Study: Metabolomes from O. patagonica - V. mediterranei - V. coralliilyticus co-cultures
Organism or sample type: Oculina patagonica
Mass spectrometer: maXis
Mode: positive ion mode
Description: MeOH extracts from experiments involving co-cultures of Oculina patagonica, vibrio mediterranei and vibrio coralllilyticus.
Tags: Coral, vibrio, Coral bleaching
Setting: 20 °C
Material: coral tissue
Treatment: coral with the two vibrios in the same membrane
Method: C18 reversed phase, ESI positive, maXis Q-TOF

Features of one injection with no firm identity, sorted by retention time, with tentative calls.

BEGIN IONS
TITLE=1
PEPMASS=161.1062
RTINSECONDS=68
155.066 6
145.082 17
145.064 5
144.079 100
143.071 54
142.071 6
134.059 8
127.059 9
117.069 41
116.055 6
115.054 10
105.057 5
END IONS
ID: Composition C10H13N2+; not identified further. A better scan would help confirm this.

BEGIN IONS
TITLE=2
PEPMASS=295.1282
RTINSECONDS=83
281.049 9
241.004 10
240.134 10
232.091 10
231.055 9
231.035 6
229.151 12
223.112 9
202.929 8
199.035 9 C7H7N2O5+
186.993 11
186.095 12
166.084 8
147.108 8
140.900 12
131.050 11 C9H7O+
130.070 17
121.076 10 C7H9N2+
120.080 100 C8H10N+ phenylalanine immonium
103.047 20
END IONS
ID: [M+H]+ of C14H18N2O5, probably Glutamylphenylalanine, NC(CCC(=O)NC(Cc1ccccc1)C(=O)O)C(=O)O. Class: Carboxylic acids and derivatives. (p = 0.84).
Structure candidates for C14H18N2O5 [M+H]+, most likely first: Glutamylphenylalanine, NC(CCC(=O)NC(Cc1ccccc1)C(=O)O)C(=O)O, p=84%; something else, p=16%

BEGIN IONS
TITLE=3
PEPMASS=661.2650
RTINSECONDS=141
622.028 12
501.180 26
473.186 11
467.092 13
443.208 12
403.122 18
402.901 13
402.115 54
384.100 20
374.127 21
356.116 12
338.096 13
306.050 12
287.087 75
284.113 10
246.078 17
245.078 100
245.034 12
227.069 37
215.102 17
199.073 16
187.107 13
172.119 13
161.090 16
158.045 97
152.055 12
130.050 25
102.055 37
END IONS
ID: Small ions: 172.119 C6H14N5O+, 130.050 C5H8NO3+, 102.055 C4H8NO2+.
